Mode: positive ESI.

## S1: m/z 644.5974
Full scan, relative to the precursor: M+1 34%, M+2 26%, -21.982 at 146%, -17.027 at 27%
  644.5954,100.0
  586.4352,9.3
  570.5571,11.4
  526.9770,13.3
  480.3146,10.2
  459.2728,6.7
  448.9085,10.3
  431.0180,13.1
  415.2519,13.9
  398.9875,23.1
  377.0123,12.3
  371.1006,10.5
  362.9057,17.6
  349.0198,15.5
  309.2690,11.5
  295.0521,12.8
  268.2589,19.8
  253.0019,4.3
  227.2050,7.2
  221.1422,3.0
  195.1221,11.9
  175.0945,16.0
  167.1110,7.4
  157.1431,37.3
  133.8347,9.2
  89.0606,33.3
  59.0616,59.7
Low-mass fragments fit 89.0606 C4H9O2+, 59.0616 C2H7N2+. Possible markers: 89.0606 (polyethylene glycol unit). RT 12.2 min. Energy setting: 20.

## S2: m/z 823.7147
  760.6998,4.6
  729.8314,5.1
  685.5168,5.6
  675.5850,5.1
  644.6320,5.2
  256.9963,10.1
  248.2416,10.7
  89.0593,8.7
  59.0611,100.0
Low-mass fragments fit 89.0593 C4H9O2+, 59.0611 C2H7N2+. RT 12.3 min. Energy setting: 20.

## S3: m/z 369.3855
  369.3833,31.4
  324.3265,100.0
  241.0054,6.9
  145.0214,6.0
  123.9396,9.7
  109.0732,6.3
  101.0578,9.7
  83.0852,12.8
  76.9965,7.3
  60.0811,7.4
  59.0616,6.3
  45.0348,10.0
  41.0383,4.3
Tentative formulas, best first: C23H49N2O+ (score 0.40, explains 55%). Mass differences fit C2H7N to 324.3265. Low-mass fragments fit 83.0852 C6H11+, 60.0811 C3H10N+, 59.0616 C2H7N2+, 45.0348 C2H5O+. RT 17.8 min. Energy setting: 20.

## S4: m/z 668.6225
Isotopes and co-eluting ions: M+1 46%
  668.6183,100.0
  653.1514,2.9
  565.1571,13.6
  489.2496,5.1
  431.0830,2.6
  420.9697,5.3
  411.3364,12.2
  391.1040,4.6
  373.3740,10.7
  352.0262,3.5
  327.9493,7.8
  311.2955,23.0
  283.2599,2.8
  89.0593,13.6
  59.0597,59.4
Low-mass fragments fit 89.0593 C4H9O2+, 59.0597 C2H7N2+. Possible markers: 89.0593 (polyethylene glycol unit). RT 17.5 min. Energy setting: 20.

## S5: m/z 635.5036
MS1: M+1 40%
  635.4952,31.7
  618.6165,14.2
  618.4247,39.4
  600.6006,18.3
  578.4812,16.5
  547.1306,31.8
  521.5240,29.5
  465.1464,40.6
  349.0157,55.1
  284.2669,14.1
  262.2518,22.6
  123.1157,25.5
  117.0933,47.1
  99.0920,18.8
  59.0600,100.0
Low-mass fragments fit 99.0920 C5H11N2+, 59.0600 C2H7N2+. RT 12.2 min. Energy setting: 20.

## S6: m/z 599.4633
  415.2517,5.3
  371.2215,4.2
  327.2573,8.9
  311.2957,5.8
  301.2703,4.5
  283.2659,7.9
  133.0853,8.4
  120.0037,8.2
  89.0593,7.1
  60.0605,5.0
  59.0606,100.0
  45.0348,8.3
Low-mass fragments fit 89.0593 C4H9O2+, 59.0606 C2H7N2+, 45.0348 C2H5O+. RT 12.1 min. Energy setting: 20.

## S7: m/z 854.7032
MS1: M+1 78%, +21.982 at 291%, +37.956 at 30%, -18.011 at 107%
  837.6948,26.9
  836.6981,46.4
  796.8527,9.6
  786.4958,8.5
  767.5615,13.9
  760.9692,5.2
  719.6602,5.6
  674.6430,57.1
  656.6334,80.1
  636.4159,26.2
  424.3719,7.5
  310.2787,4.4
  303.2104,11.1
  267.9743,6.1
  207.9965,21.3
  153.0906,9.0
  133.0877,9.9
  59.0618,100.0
Mass differences fit H2O to 836.6981, C6H12O6 to 674.6430. Low-mass fragments fit 59.0618 C2H7N2+. RT 12.1 min. Energy setting: 20.

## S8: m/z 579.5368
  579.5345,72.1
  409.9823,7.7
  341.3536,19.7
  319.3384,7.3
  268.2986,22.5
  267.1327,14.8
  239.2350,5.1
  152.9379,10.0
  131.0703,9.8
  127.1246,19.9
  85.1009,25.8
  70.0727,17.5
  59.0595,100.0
Low-mass fragments fit 127.1246 C7H15N2+, 85.1009 C6H13+, 59.0595 C2H7N2+. RT 12.2 min. Energy setting: 20.

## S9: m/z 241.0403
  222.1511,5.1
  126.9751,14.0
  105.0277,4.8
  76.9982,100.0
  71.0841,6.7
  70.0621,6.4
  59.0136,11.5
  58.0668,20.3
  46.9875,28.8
Low-mass fragments fit 59.0136 C2H3O2+. The spectrum may be mixed. RT 15.1 min. Energy setting: 20.

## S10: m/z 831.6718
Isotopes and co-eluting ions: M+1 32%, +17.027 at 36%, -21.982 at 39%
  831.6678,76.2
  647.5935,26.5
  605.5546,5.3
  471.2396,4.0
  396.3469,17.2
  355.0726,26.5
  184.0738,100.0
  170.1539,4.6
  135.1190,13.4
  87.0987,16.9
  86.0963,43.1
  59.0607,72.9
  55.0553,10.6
Low-mass fragments fit 86.0963 C5H12N+, 59.0607 C2H7N2+, 55.0553 C4H7+. RT 12.2 min. Energy setting: 20.

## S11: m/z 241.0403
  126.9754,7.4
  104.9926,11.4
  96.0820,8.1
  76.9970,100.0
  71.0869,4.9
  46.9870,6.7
Tentative formulas, best first: C6H14N2O4PS+ (score 0.15, explains 79%). The spectrum may be mixed. RT 15.2 min. Energy setting: 20.

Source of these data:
Study organism: Mesocricetus auratus
Mass spectrometer: Agilent 6545 QTOF
Sample: chromatography: Reversed phase; Agilent InfinityLab Poroshell 120 EC-C18 (100 x 3mm,2.7um); material: Brain
Dataset: Advanced Lipidomics Using UHPLC-ESI-QTOF-MS/MS Reveals Novel Lipids in Hibernating Syrian Hamsters
